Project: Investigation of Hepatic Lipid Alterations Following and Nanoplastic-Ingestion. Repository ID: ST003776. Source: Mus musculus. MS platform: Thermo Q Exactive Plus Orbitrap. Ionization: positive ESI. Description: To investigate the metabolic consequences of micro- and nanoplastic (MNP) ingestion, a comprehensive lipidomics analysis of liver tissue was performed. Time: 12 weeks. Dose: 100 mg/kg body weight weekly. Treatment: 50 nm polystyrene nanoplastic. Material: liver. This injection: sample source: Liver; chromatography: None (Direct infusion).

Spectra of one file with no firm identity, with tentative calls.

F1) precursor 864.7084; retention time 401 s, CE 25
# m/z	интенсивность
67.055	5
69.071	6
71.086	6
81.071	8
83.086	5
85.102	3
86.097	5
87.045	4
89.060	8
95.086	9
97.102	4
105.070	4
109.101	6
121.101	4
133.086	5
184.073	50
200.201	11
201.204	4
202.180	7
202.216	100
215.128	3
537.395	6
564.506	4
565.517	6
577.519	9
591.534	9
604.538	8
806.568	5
Low-mass fragments fit 109.101 C8H13+, 95.086 C7H11+, 89.060 C4H9O2+, 86.097 C5H12N+, 83.086 C6H11+, 81.071 C6H9+, 71.086 C5H11+, 69.071 C5H9+.

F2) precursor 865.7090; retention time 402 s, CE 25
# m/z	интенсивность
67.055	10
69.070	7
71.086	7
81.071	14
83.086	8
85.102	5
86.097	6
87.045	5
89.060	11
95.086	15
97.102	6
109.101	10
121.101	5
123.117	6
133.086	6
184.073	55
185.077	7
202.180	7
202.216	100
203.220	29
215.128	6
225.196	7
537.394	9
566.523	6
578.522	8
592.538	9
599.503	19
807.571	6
Low-mass fragments fit 109.101 C8H13+, 97.102 C7H13+, 95.086 C7H11+, 89.060 C4H9O2+, 87.045 C4H7O2+, 86.097 C5H12N+, 85.102 C6H13+, 83.086 C6H11+, 81.071 C6H9+, 71.086 C5H11+, 69.070 C5H9+, 67.055 C5H7+.

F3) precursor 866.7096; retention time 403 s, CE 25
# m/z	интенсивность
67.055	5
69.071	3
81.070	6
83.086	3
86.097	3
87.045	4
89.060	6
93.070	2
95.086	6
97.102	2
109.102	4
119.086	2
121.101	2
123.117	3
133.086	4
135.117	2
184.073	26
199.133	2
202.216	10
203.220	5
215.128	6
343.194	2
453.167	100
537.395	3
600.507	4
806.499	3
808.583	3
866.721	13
Low-mass fragments fit 95.086 C7H11+, 89.060 C4H9O2+, 81.070 C6H9+.

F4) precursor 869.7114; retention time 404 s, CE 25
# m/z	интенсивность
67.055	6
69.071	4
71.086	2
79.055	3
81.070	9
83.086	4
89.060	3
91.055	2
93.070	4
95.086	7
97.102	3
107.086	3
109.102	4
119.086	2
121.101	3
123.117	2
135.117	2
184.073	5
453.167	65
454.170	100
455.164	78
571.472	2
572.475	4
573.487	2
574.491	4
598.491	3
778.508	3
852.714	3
Low-mass fragments fit 95.086 C7H11+, 81.070 C6H9+, 67.055 C5H7+.

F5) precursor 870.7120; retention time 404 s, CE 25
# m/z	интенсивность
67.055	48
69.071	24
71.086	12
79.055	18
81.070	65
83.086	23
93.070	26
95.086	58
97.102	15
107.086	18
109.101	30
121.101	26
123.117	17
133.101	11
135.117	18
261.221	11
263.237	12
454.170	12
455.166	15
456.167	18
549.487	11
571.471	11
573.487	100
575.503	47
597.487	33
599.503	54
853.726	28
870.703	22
Low-mass fragments fit 107.086 C8H11+, 97.102 C7H13+, 95.086 C7H11+, 93.070 C7H9+, 83.086 C6H11+, 81.070 C6H9+, 79.055 C6H7+, 71.086 C5H11+, 69.071 C5H9+, 67.055 C5H7+.

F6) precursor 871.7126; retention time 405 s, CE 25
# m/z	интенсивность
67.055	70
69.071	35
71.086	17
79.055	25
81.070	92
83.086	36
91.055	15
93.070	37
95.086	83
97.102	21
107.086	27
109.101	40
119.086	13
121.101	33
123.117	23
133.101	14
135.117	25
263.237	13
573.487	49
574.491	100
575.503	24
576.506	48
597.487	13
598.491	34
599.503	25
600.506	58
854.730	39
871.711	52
Low-mass fragments fit 109.101 C8H13+, 107.086 C8H11+, 97.102 C7H13+, 95.086 C7H11+, 93.070 C7H9+, 91.055 C7H7+, 83.086 C6H11+, 81.070 C6H9+, 79.055 C6H7+, 71.086 C5H11+, 69.071 C5H9+, 67.055 C5H7+.

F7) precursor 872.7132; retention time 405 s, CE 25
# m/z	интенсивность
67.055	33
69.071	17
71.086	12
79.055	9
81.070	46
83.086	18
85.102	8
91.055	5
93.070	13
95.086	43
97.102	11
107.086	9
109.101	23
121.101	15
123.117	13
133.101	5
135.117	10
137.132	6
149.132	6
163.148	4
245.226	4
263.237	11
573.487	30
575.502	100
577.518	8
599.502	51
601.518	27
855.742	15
Low-mass fragments fit 97.102 C7H13+, 95.086 C7H11+, 93.070 C7H9+, 85.102 C6H13+, 83.086 C6H11+, 81.070 C6H9+, 79.055 C6H7+, 71.086 C5H11+, 69.071 C5H9+, 67.055 C5H7+.

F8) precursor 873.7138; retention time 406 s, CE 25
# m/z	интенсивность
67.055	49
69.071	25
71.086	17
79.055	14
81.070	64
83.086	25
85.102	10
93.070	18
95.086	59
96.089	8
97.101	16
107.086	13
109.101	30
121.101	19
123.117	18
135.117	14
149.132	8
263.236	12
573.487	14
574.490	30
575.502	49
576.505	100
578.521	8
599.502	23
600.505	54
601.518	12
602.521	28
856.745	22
Low-mass fragments fit 97.101 C7H13+, 95.086 C7H11+, 93.070 C7H9+, 85.102 C6H13+, 83.086 C6H11+, 81.070 C6H9+, 79.055 C6H7+, 71.086 C5H11+, 69.071 C5H9+, 67.055 C5H7+.

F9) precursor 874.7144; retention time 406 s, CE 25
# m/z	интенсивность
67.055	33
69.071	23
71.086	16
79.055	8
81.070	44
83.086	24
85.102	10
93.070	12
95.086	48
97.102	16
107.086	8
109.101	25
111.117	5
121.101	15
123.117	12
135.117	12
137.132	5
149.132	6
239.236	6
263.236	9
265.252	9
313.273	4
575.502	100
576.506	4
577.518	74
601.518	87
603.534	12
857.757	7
Tentative composition C53H96NO8+. The call may need more than this one scan.

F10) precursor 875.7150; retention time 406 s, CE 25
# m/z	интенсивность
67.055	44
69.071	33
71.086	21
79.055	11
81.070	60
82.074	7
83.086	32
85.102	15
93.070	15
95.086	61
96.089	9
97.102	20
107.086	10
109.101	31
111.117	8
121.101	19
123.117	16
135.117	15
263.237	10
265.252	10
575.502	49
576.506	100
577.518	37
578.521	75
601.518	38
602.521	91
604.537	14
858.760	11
Low-mass fragments fit 97.102 C7H13+, 95.086 C7H11+, 93.070 C7H9+, 85.102 C6H13+, 83.086 C6H11+, 81.070 C6H9+, 79.055 C6H7+, 71.086 C5H11+, 69.071 C5H9+, 67.055 C5H7+.

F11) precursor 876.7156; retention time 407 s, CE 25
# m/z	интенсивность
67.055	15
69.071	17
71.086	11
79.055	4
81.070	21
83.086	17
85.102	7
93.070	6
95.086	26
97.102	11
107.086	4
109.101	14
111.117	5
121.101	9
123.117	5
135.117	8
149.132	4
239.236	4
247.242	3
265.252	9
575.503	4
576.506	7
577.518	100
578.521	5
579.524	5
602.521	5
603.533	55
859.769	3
Low-mass fragments fit 97.102 C7H13+, 95.086 C7H11+, 93.070 C7H9+, 85.102 C6H13+, 83.086 C6H11+, 81.070 C6H9+, 71.086 C5H11+, 69.071 C5H9+, 67.055 C5H7+.

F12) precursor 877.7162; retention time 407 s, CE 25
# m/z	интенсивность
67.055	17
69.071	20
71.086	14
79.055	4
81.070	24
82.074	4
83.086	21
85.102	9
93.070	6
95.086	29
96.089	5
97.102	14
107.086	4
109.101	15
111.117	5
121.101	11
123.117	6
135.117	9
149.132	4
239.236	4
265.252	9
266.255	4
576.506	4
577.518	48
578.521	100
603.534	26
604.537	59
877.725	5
Low-mass fragments fit 97.102 C7H13+, 95.086 C7H11+, 93.070 C7H9+, 85.102 C6H13+, 83.086 C6H11+, 81.070 C6H9+, 71.086 C5H11+, 69.071 C5H9+, 67.055 C5H7+.

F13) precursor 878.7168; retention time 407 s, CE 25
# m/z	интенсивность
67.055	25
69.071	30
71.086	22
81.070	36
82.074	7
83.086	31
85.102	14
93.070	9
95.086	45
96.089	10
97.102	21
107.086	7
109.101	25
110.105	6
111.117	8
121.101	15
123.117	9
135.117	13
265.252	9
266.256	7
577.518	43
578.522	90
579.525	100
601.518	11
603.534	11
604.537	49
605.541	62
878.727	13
Low-mass fragments fit 107.086 C8H11+, 97.102 C7H13+, 95.086 C7H11+, 93.070 C7H9+, 85.102 C6H13+, 83.086 C6H11+, 81.070 C6H9+, 71.086 C5H11+, 69.071 C5H9+, 67.055 C5H7+.

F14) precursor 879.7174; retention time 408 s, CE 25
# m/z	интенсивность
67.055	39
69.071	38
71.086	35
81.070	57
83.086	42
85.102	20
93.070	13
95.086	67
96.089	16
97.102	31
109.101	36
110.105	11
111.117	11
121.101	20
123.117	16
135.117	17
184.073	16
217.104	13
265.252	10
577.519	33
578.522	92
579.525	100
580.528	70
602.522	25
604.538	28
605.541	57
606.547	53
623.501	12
Low-mass fragments fit 109.101 C8H13+, 97.102 C7H13+, 95.086 C7H11+, 93.070 C7H9+, 85.102 C6H13+, 83.086 C6H11+, 81.070 C6H9+, 71.086 C5H11+, 69.071 C5H9+, 67.055 C5H7+.

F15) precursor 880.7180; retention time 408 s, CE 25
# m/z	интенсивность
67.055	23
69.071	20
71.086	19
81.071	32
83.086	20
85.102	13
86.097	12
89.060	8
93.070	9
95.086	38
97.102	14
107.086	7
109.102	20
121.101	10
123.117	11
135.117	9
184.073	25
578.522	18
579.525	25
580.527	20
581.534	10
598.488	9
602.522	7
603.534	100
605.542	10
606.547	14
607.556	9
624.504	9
Low-mass fragments fit 109.102 C8H13+, 107.086 C8H11+, 97.102 C7H13+, 95.086 C7H11+, 93.070 C7H9+, 89.060 C4H9O2+, 86.097 C5H12N+, 85.102 C6H13+, 83.086 C6H11+, 81.071 C6H9+, 71.086 C5H11+, 69.071 C5H9+, 67.055 C5H7+.

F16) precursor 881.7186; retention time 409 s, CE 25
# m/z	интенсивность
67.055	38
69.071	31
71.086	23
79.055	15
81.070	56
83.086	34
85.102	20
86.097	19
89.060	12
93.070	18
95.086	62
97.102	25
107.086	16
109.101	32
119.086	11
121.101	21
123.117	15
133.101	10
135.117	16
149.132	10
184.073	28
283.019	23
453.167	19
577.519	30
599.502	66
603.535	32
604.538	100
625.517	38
Low-mass fragments fit 109.101 C8H13+, 107.086 C8H11+, 97.102 C7H13+, 95.086 C7H11+, 93.070 C7H9+, 89.060 C4H9O2+, 86.097 C5H12N+, 85.102 C6H13+, 83.086 C6H11+, 81.070 C6H9+, 79.055 C6H7+, 71.086 C5H11+, 69.071 C5H9+, 67.055 C5H7+.

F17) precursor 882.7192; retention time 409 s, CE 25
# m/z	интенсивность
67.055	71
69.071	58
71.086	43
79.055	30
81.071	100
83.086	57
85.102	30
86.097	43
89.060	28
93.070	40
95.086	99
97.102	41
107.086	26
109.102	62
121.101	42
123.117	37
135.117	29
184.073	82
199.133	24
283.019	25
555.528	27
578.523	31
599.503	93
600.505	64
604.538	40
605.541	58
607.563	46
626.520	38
Low-mass fragments fit 109.102 C8H13+, 107.086 C8H11+, 97.102 C7H13+, 95.086 C7H11+, 93.070 C7H9+, 89.060 C4H9O2+, 86.097 C5H12N+, 85.102 C6H13+, 83.086 C6H11+, 81.071 C6H9+, 79.055 C6H7+, 71.086 C5H11+, 69.071 C5H9+, 67.055 C5H7+. Commonly read as 89.060 (polyethylene glycol unit), though other structures fit.

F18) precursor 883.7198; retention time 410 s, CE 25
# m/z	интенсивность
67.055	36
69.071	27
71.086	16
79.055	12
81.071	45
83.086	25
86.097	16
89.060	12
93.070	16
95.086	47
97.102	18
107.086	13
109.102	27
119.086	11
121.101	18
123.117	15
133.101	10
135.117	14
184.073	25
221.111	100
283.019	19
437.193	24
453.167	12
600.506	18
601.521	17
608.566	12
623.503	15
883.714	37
Low-mass fragments fit 109.102 C8H13+, 107.086 C8H11+, 97.102 C7H13+, 95.086 C7H11+, 93.070 C7H9+, 89.060 C4H9O2+, 86.097 C5H12N+, 83.086 C6H11+, 81.071 C6H9+, 79.055 C6H7+, 71.086 C5H11+, 69.071 C5H9+, 67.055 C5H7+.

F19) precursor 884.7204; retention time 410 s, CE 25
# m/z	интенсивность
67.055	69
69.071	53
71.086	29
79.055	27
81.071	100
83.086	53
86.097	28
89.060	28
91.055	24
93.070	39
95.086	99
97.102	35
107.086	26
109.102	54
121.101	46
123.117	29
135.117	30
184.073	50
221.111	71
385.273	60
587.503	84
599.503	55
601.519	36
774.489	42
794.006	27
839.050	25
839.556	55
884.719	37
Low-mass fragments fit 109.102 C8H13+, 107.086 C8H11+, 97.102 C7H13+, 95.086 C7H11+, 93.070 C7H9+, 91.055 C7H7+, 89.060 C4H9O2+, 86.097 C5H12N+, 83.086 C6H11+, 81.071 C6H9+, 79.055 C6H7+, 71.086 C5H11+, 69.071 C5H9+, 67.055 C5H7+. Commonly read as 91.055 (benzyl or tropylium), 89.060 (polyethylene glycol unit), though other structures fit.
